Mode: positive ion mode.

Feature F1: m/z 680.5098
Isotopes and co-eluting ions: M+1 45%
[81.0695, 5 C6H9+; 95.0850, 7 C7H11+; 99.0798, 7 C6H11O+; 107.0849, 5 C8H11+; 109.1006, 6 C8H13+; 121.1003, 4 C9H13+; 135.1159, 5 C10H15+; 149.1312, 4 C11H17+; 189.1113, 4 C9H17O4+; 227.1263, 6 C12H19O4+; 261.2193, 7 C18H29O+; 275.1983, 7 C18H27O2+; 279.2299, 10 C18H31O2+; 293.2089, 100 C18H29O3+; 335.2563, 5 C21H35O3+; 353.2659, 15 C21H37O4+; 367.2449, 17 C21H35O5+; 495.2617, 8; 551.3234, 8; 607.3858, 7; 645.4678, 19 C39H65O7+]
ID: Ion formula probably C39H70NO8+. RT = 6.8 min Energy setting: 27.

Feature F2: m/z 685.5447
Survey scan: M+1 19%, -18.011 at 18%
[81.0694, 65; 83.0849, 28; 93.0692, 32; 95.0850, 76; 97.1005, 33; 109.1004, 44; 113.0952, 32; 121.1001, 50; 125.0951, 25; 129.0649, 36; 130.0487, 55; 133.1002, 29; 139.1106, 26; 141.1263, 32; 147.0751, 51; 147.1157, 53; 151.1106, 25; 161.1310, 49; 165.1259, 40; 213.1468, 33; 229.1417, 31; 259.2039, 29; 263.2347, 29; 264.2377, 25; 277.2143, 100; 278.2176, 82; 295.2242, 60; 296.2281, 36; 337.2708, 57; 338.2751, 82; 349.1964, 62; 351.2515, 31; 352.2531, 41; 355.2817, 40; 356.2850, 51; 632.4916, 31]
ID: Low-mass fragments fit 161.1310 C12H17+, 151.1106 C10H15O+, 147.1157 C11H15+, 147.0751 C5H11N2O3+, 141.1263 C9H17O+, 139.1106 C9H15O+, 133.1002 C10H13+, 130.0487 C5H8NO3+, 129.0649 C5H9N2O2+, 125.0951 C8H13O+, 121.1001 C9H13+, 113.0952 C7H13O+, 109.1004 C8H13+, 97.1005 C7H13+, 95.0850 C7H11+, 93.0692 C7H9+, 83.0849 C6H11+, 81.0694 C6H9+. RT = 7.5 min Energy setting: 27.

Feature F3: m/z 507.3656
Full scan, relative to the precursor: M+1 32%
[148.0177, 1; 195.0977, 8 C9H16NaO3+; 251.1236, 5 C12H20NaO4+; 313.2717, 2 C19H37O3+; 379.2950, 2; 381.2946, 8 C21H42NaO4+; 406.3277, 1; 439.3146, 3; 507.3621, 100 C28H52NaO6+ precursor]
ID: Ion formula probably C28H52NaO6+. RT = 7.4 min Energy setting: 27.

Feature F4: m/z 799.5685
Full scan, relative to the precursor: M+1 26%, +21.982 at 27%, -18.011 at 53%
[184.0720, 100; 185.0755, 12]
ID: Likely the lipid PC 36:4;O (C44H80NO9P, [M+H]+). The selected precursor is its M+1 isotope peak. Confidence 0.75. RT = 7.4 min Energy setting: 27.

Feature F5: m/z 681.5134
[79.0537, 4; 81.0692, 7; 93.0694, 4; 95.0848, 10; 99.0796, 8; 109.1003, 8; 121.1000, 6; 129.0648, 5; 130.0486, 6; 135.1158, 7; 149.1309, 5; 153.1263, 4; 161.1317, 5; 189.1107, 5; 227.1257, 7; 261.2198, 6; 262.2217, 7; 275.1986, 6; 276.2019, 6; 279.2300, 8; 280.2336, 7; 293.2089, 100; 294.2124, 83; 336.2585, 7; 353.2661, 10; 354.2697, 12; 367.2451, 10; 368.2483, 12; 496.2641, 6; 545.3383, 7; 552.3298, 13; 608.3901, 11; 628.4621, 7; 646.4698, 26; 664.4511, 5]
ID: Low-mass fragments fit 135.1158 C10H15+, 130.0486 C5H8NO3+, 121.1000 C9H13+, 109.1003 C8H13+, 99.0796 C6H11O+, 95.0848 C7H11+, 81.0692 C6H9+. RT = 6.9 min Energy setting: 27.

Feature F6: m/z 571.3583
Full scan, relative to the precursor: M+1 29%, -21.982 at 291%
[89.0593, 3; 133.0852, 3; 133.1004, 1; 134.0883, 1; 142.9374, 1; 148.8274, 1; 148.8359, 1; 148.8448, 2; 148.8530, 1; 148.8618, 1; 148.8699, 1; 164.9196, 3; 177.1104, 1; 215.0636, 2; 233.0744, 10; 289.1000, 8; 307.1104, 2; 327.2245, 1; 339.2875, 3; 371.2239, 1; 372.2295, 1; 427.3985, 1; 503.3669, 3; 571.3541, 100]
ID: Low-mass fragments fit 133.1004 C10H13+, 133.0852 C6H13O3+, 89.0593 C4H9O2+. RT = 6.9 min Energy setting: 27.

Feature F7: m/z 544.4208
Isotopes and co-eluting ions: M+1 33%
[97.1007, 4 C7H13+; 125.0954, 8 C8H13O+; 133.1004, 28 C10H13+; 146.9809, 4; 153.0901, 5 C9H13O2+; 171.1004, 14 C9H15O3+; 189.1109, 21 C9H17O4+; 227.1262, 67 C12H19O4+; 245.1366, 69 C12H21O5+; 265.2503, 4 C18H33O+; 339.2869, 100 C21H39O3+; 485.2607, 6; 509.3803, 58 C30H53O6+; 526.3722, 4]
ID: Ion formula probably C30H58NO7+. RT = 6.9 min Energy setting: 27.

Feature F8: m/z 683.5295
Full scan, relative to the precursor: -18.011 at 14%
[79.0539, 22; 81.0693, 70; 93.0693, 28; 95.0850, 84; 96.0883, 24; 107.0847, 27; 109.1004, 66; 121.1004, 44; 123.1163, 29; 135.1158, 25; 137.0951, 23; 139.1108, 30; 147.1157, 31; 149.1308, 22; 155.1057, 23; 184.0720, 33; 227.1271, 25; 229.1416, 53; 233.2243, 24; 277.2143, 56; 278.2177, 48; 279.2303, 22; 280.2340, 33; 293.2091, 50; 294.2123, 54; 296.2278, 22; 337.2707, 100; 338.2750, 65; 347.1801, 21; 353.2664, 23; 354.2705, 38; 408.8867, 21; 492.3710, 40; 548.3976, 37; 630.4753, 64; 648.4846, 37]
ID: Low-mass fragments fit 155.1057 C9H15O2+, 147.1157 C11H15+, 139.1108 C9H15O+, 137.0951 C9H13O+, 135.1158 C10H15+, 123.1163 C9H15+, 121.1004 C9H13+, 109.1004 C8H13+, 107.0847 C8H11+, 95.0850 C7H11+, 93.0693 C7H9+, 81.0693 C6H9+, 79.0539 C6H7+. RT = 7.1 min Energy setting: 27.

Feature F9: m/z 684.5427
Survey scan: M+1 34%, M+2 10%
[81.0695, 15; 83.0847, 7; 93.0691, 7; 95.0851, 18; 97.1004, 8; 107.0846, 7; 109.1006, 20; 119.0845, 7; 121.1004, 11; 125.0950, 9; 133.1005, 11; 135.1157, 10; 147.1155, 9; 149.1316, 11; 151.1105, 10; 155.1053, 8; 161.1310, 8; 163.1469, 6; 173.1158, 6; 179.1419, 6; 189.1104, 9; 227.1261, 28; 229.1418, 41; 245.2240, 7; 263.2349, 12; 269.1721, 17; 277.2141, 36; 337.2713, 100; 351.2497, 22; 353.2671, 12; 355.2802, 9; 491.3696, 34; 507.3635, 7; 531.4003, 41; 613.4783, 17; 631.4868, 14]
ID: Low-mass fragments fit 163.1469 C12H19+, 161.1310 C12H17+, 151.1105 C10H15O+, 149.1316 C11H17+, 147.1155 C11H15+, 135.1157 C10H15+, 133.1005 C10H13+, 125.0950 C8H13O+, 121.1004 C9H13+, 119.0845 C9H11+, 109.1006 C8H13+, 107.0846 C8H11+, 97.1004 C7H13+, 95.0851 C7H11+, 93.0691 C7H9+, 83.0847 C6H11+, 81.0695 C6H9+. RT = 7.0 min Energy setting: 27.

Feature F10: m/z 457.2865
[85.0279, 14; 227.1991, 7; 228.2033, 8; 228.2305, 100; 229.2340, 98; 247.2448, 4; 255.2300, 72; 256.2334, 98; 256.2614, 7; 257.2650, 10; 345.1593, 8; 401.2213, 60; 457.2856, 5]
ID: Neutral losses: C4H8 to 401.2213. Low-mass fragments fit 85.0279 C4H5O2+. The spectrum may be mixed. RT = 7.1 min Energy setting: 27.

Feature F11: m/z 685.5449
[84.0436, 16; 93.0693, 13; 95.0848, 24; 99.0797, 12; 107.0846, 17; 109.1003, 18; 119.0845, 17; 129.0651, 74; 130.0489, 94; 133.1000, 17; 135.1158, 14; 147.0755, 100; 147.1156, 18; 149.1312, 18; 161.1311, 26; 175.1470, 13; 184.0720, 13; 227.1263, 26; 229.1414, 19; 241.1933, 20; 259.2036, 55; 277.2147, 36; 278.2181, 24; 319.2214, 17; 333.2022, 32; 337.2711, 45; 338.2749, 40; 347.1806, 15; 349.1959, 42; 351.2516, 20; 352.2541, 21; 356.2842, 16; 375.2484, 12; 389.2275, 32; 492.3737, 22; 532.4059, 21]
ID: Low-mass fragments fit 161.1311 C12H17+, 149.1312 C11H17+, 147.1156 C11H15+, 147.0755 C5H11N2O3+, 135.1158 C10H15+, 133.1000 C10H13+, 130.0489 C5H8NO3+, 129.0651 C5H9N2O2+, 119.0845 C9H11+, 109.1003 C8H13+, 107.0846 C8H11+, 99.0797 C6H11O+, 95.0848 C7H11+, 93.0693 C7H9+, 84.0436 C4H6NO+. The spectrum may be mixed. RT = 7.1 min Energy setting: 27.

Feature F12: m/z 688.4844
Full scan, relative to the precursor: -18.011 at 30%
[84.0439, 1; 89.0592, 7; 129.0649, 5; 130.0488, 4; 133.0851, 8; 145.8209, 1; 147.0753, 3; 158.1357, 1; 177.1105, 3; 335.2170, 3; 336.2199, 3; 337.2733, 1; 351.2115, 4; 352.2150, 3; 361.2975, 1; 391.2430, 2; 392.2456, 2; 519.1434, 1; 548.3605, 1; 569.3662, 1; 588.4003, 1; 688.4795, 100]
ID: Low-mass fragments fit 147.0753 C5H11N2O3+, 133.0851 C6H13O3+, 130.0488 C5H8NO3+, 129.0649 C5H9N2O2+, 89.0592 C4H9O2+, 84.0439 C4H6NO+. RT = 7.0 min Energy setting: 27.

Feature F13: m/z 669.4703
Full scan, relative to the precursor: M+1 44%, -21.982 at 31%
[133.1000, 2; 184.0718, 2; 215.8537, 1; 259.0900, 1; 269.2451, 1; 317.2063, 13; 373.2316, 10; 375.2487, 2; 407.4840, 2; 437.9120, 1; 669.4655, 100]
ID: Ranked ion formulas (unconfirmed): C39H66NaO7+ (score 0.58, explains 72%). The first would be C39H66O7 as [M+Na]+. Under C39H66NaO7+: fragment formulas: 375.2487 C21H36NaO4+, 373.2316 C21H34NaO4+, 317.2063 C18H30NaO3+, 269.2451 C17H33O2+, 133.1000 C10H13+. RT = 7.1 min Energy setting: 27.

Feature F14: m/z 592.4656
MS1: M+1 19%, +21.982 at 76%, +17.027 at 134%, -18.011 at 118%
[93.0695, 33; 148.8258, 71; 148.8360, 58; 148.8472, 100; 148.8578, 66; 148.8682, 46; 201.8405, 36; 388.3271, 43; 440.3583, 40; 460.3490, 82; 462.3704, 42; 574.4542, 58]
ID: Ion formula probably C36H63O6+. The selected precursor is its M+1 isotope peak. RT = 6.5 min Energy setting: 27.

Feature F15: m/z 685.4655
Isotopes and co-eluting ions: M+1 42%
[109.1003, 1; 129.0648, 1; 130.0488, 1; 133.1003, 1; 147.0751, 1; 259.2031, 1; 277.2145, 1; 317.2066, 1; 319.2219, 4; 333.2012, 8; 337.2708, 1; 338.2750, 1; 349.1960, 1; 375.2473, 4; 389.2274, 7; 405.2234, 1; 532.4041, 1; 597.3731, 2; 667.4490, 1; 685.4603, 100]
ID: Low-mass fragments fit 147.0751 C5H11N2O3+, 133.1003 C10H13+, 130.0488 C5H8NO3+, 129.0648 C5H9N2O2+, 109.1003 C8H13+. RT = 6.8 min Energy setting: 27.

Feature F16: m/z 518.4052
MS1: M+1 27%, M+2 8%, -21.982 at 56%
[81.0693, 5 C6H9+; 95.0849, 6 C7H11+; 97.1005, 7 C7H13+; 107.0848, 7 C8H11+; 125.0950, 12 C8H13O+; 137.0588, 35 C8H9O2+; 171.1005, 13 C9H15O3+; 184.0718, 8; 189.1104, 21 C9H17O4+; 217.0148, 7; 227.1261, 91 C12H19O4+; 233.1515, 9 C15H21O2+; 239.2354, 4 C16H31O+; 245.1366, 71 C12H21O5+; 313.2714, 100 C19H37O3+; 408.4203, 4; 483.3638, 62 C28H51O6+; 483.3994, 5]
ID: Ion formula probably C28H56NO7+. RT = 6.8 min Energy setting: 27.

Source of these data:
Species: Helicoverpa armigera
Instrument: Thermo Fusion Tribrid Orbitrap
Medium: artificial diet
Treatment: artificial diet (control)
Material: whole larvae
Time: early response (0.5-6 h)
Method: positive mode
Sample: sample source: Early
Project: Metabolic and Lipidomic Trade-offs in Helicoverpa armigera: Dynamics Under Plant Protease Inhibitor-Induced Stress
